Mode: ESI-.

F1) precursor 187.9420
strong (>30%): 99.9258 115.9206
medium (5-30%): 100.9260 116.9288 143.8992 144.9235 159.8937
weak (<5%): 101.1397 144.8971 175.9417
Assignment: Likely inorganic or metal-containing ion. Estimated probability 0.80. Elutes at 7.4 min. CE 57.

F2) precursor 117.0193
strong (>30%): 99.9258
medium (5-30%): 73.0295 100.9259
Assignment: The ion is C4H5O4-. The spectrum may be mixed. Elutes at 7.5 min. CE 57.

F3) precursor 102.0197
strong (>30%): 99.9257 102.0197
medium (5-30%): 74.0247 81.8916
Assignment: Likely formula C3H5NO3 ([M-H]-, ion C3H4NO3-). The spectrum may be mixed. Elutes at 7.4 min. CE 57.

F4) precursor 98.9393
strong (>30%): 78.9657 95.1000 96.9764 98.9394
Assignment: Likely inorganic or metal-containing ion. A better scan would help confirm this. Estimated probability 0.78. Elutes at 7.5 min. CE 57.

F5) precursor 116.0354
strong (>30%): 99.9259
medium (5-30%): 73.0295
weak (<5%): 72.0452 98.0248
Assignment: The ion is C4H6NO3-. Some main peaks are unassigned, so the spectrum may be mixed. The spectrum may be mixed. Elutes at 7.4 min. CE 57.

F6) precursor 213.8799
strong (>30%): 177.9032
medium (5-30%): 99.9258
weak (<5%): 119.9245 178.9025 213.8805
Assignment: Likely inorganic or metal-containing ion. Estimated probability 0.80. Elutes at 7.5 min. CE 57.

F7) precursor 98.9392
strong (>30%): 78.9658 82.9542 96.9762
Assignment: Likely inorganic or metal-containing ion. Estimated probability 0.80. Elutes at 7.4 min. CE 57.

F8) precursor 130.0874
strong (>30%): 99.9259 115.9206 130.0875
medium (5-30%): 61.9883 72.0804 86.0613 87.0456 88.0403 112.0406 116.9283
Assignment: Best ion formula, uncertain: C6H12NO2-. A better scan would help confirm this. Some main peaks are unassigned, so the spectrum may be mixed. The spectrum may be mixed. Elutes at 7.3 min. CE 57.

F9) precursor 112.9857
strong (>30%): 68.9958 [CF3-]
weak (<5%): 71.0083 97.9310 112.9856 [precursor]
Assignment: Tentatively Trifluoroacetic acid, O=C(O)C(F)(F)F (C2HF3O2, [M-H]-). Estimated probability 0.60. Elutes at 7.5 min. CE 57.
Chance of each structure for C2HF3O2 [M-H]-: Trifluoroacetic acid, O=C(O)C(F)(F)F, p=60%; 2,2-difluoro-2-hydroxyacetyl fluoride, O=C(F)C(O)(F)F, p=6%; 3,3,4-trifluorodioxetane, FC1OOC1(F)F, p=4%; other, p=30%

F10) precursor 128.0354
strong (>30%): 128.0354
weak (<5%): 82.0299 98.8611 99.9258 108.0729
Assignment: The ion is C5H6NO3-. Elutes at 7.5 min. CE 57.

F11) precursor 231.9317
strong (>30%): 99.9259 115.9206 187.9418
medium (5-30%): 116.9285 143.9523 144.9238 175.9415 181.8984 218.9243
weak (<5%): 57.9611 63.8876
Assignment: Likely inorganic or metal-containing ion. Estimated probability 0.80. Elutes at 7.4 min. CE 57.

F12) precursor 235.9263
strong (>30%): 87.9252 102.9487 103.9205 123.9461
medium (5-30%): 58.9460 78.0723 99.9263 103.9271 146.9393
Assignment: Likely inorganic or metal-containing ion. Estimated probability 0.80. Elutes at 7.3 min. CE 57.

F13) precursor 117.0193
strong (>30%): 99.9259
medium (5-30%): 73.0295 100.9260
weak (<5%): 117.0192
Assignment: The ion is C4H5O4-. The spectrum may be mixed. Elutes at 7.4 min. CE 57.

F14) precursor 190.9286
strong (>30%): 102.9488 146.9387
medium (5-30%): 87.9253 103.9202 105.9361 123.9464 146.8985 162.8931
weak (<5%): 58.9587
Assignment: Likely inorganic or metal-containing ion. Estimated probability 0.80. Elutes at 7.4 min. CE 57.

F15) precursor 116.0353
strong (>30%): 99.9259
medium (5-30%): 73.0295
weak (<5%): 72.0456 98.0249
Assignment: The ion is C4H6NO3-. Some main peaks are unassigned, so the spectrum may be mixed. The spectrum may be mixed. Elutes at 7.3 min. CE 57.

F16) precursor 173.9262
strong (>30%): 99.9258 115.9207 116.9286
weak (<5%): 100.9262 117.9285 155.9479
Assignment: Likely metal adduct ion. Estimated probability 0.86. Elutes at 7.4 min. CE 57.

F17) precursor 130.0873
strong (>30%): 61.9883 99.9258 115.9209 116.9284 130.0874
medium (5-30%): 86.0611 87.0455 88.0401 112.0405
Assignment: Best ion formula, uncertain: C6H12NO2-. Some main peaks are unassigned, so the spectrum may be mixed. The spectrum may be mixed. Elutes at 7.4 min. CE 57.

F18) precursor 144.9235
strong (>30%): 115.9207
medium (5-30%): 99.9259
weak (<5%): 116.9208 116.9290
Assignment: Likely inorganic or metal-containing ion. Estimated probability 0.80. Elutes at 7.4 min. CE 57.

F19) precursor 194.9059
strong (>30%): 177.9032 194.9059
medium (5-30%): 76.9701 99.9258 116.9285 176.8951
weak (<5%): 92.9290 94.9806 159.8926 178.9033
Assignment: Likely inorganic or metal-containing ion. Estimated probability 0.80. Elutes at 7.4 min. CE 57.

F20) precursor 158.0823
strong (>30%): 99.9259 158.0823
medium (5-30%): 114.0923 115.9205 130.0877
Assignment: Likely inorganic or metal-containing ion. Estimated probability 0.80. Elutes at 7.5 min. CE 57.

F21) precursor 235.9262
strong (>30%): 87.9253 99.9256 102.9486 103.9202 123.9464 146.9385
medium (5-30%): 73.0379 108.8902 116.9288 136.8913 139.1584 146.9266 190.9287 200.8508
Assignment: Likely inorganic or metal-containing ion. Estimated probability 0.80. Elutes at 7.4 min. CE 57.

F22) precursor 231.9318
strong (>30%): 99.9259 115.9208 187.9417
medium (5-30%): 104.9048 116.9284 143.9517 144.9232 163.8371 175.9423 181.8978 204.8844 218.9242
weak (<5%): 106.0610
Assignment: Likely inorganic or metal-containing ion. Estimated probability 0.80. Elutes at 7.5 min. CE 57.

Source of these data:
Species named by the depositors: Eggerthella lenta
Mass spectrometer: Thermo Q Exactive HF hybrid Orbitrap
This injection: material: Bacterial culture supernatant; chromatography: HILIC; ACQUITY UPLC BEH Amide (150 x 2.1mm,1.7um); time: 56; time point: TP4; arg group: HR
Data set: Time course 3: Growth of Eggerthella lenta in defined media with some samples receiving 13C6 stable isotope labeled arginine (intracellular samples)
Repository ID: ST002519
